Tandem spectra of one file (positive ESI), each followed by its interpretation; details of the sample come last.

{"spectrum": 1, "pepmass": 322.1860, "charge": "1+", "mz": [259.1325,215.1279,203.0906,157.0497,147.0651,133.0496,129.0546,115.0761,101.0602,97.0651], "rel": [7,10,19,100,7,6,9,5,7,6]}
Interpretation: Tentative composition C14H28NO7+. A better scan would help confirm this. RT 6.7 min.
Peak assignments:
- 97.0651 C6H9O+
- 101.0602 C5H9O2+
- 115.0761 C6H11O2+
- 129.0546 C6H9O3+ (loss of C8H19NO4)
- 133.0496 C5H9O4+ (loss of C9H19NO3)
- 147.0651 C6H11O4+ (loss of C8H17NO3)
- 157.0497 C7H9O4+ (loss of C7H19NO3)
- 215.1279 C11H19O4+ (loss of C3H9NO3)

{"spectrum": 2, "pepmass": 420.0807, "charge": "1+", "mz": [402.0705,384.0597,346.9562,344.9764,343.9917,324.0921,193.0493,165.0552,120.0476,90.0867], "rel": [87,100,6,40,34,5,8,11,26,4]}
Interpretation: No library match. Tentative formulas, best first: C12H22NO13S+ 0.11. Precursor loses H2O to 402.0705, 2 H2O to 384.0597. RT 7.0 min.

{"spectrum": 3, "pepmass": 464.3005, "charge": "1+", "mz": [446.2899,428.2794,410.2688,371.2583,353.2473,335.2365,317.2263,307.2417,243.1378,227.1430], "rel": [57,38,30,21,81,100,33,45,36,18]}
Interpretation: Likely formula C26H41NO6 ([M+H]+, ion C26H42NO6+). RT 7.1 min.
Possible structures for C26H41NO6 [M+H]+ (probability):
- 7-oxo-glycodeoxycholate, CC(CCC(=O)NCC(=O)O)C1CCC2C3C(=O)CC4CC(O)CCC4(C)C3CC(O)C12C, p=0.50
- something else, p=0.50
Peak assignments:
- 227.1430 C16H19O+
- 243.1378 C16H19O2+
- 307.2417 C23H31+ (loss of C3H11NO6)
- 317.2263 C24H29+ (loss of C2H13NO6)
- 353.2473 C24H33O2+ (loss of C2H9NO4)
- 371.2583 C24H35O3+ (loss of C2H7NO3)
- 410.2688 C26H36NO3+ (loss of 3 H2O)
- 428.2794 C26H38NO4+ (loss of 2 H2O)
- 446.2899 C26H40NO5+ (loss of H2O)

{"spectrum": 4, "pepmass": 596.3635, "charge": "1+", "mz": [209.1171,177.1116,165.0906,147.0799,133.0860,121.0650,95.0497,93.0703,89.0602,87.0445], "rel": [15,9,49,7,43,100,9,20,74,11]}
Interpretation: Likely OCCOCCOCCOCCOCCOCCOCCOCCOCCOCCOCCOc1ccccc1 (C28H50O12, [M+NH4]+). RT 7.2 min.
Possible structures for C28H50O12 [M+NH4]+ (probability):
- OCCOCCOCCOCCOCCOCCOCCOCCOCCOCCOCCOc1ccccc1, p=0.76
- something else, p=0.24
Peak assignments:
- 87.0445 C4H7O2+
- 89.0602 C4H9O2+ (piece *CCOCCO)
- 93.0703 C7H9+
- 95.0497 C6H7O+ (piece *Oc1ccccc1)
- 121.0650 C8H9O+ (piece *CCOc1ccccc1)
- 133.0860 C6H13O3+ (piece *CCOCCOCCO)
- 147.0799 C10H11O+
- 165.0906 C10H13O2+ (piece *CCOCCOc1ccccc1)
- 177.1116 C8H17O4+ (piece *CCOCCOCCOCCO)
- 209.1171 C12H17O3+ (piece *CCOCCOCCOc1ccccc1)

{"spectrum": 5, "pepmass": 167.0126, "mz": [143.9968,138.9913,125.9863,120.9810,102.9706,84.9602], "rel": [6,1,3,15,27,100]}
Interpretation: Reads as inorganic or metal-containing ion. RT 7.3 min.

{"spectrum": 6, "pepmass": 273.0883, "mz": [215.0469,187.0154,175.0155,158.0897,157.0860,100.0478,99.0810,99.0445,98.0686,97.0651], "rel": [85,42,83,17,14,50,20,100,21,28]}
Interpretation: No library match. Tentative formulas, best first: C12H18O5P+ 0.48. Small ions: 157.0860 C8H13O3+, 99.0810 C6H11O+, 99.0445 C5H7O2+, 97.0651 C6H9O+. RT 7.6 min.

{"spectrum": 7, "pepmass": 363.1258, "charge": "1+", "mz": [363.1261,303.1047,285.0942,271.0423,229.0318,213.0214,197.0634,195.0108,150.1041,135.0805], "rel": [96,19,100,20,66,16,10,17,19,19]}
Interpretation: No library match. Tentative formulas, best first: C19H23O5S+ 0.54. If C19H23O5S+: fragment formulas: 303.1047 C17H19O3S+, 285.0942 C17H17O2S+, 229.0318 C13H9O2S+, 213.0214 C9H9O4S+, 197.0634 C10H13O2S+, 195.0108 C9H7O3S+, 135.0805 C9H11O+. Precursor loses C2H4O2 to 303.1047. RT 7.6 min.

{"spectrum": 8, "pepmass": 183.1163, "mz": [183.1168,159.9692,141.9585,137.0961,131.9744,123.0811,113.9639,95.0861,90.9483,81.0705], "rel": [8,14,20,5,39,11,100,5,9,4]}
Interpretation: Tentative composition C14H15+. Possibly formed in the source. Some main peaks are unassigned, so the spectrum may be mixed. RT 7.8 min.

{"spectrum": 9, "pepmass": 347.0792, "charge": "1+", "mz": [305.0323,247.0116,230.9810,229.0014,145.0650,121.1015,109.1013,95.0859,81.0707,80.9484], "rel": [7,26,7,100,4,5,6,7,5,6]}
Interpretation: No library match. Formula: undetermined. Small ions: 109.1013 C8H13+, 95.0859 C7H11+. RT 8.0 min.

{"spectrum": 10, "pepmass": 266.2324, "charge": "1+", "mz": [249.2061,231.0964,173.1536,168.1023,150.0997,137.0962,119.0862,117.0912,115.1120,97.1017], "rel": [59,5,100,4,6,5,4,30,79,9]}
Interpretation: Tentatively Tri(propylene glycol) butyl ether, CCCCOCC(C)OCC(C)OCC(C)O (C13H28O4, [M+NH4]+). RT 8.1 min.
Possible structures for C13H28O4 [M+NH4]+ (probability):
- Tri(propylene glycol) butyl ether, CCCCOCC(C)OCC(C)OCC(C)O, p=0.70
- 3-[3-(3-butoxypropoxy)propoxy]propan-1-ol, CCCCOCCCOCCCOCCCO, p=0.08
- something else, p=0.22
Peak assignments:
- 97.1017 C7H13+ (loss of C6H19NO4)
- 115.1120 C7H15O+ (loss of C6H17NO3)
- 117.0912 C6H13O2+ (loss of C7H19NO2)
- 119.0862 C9H11+ (loss of C4H21NO4)
- 137.0962 C9H13O+ (loss of C4H19NO3)
- 173.1536 C10H21O2+ (loss of C3H11NO2)
- 249.2061 C13H29O4+ (loss of NH3)

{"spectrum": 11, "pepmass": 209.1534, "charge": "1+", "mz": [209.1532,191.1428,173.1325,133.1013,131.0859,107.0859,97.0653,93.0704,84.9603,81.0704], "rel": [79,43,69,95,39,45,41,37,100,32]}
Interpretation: Ion formula C13H21O2+; adduct and structure open. RT 8.2 min.
Peak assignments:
- 81.0704 C6H9+ (loss of C7H12O2)
- 93.0704 C7H9+ (loss of C6H12O2)
- 97.0653 C6H9O+ (loss of C7H12O)
- 107.0859 C8H11+ (loss of C5H10O2)
- 131.0859 C10H11+ (loss of C3H10O2)
- 133.1013 C10H13+ (loss of C3H8O2)
- 173.1325 C13H17+ (loss of 2 H2O)
- 191.1428 C13H19O+ (loss of H2O)
- 209.1532 precursor

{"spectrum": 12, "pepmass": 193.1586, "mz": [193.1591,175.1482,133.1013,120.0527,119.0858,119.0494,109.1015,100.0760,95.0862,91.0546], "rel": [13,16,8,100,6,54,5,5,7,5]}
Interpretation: Ion formula C13H21O+; adduct and structure open. Possibly formed in the source. Some main peaks are unassigned, so the spectrum may be mixed. RT 8.3 min.

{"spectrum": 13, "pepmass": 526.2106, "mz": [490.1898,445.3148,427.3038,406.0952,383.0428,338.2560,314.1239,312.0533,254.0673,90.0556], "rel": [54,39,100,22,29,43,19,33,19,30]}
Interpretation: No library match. Formula: undetermined. Precursor loses 2 H2O to 490.1898. Small ions: 90.0556 C3H8NO2+. RT 8.5 min.

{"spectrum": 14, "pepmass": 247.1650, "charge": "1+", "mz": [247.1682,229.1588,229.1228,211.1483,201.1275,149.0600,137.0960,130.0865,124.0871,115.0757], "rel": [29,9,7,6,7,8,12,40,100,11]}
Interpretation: Tentative composition C11H23N2O4+. RT 8.6 min.

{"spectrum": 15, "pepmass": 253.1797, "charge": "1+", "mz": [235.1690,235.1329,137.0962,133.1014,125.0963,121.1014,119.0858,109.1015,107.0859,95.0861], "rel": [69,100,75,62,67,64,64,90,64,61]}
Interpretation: Likely formula C15H24O3 ([M+H]+, ion C15H25O3+). RT 8.8 min.
Peak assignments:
- 95.0861 C7H11+ (loss of C8H14O3)
- 107.0859 C8H11+ (loss of C7H14O3)
- 109.1015 C8H13+ (loss of C7H12O3)
- 119.0858 C9H11+ (loss of C6H14O3)
- 121.1014 C9H13+ (loss of C6H12O3)
- 125.0963 C8H13O+ (loss of C7H12O2)
- 133.1014 C10H13+ (loss of C5H12O3)
- 137.0962 C9H13O+ (loss of C6H12O2)
- 235.1690 C15H23O2+ (loss of H2O)

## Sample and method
MS platform: Q Exactive
Method: C18 reverse phase, Q Exactive
Run type: blank
Study: DOM samples from Aruba 2019
Accession: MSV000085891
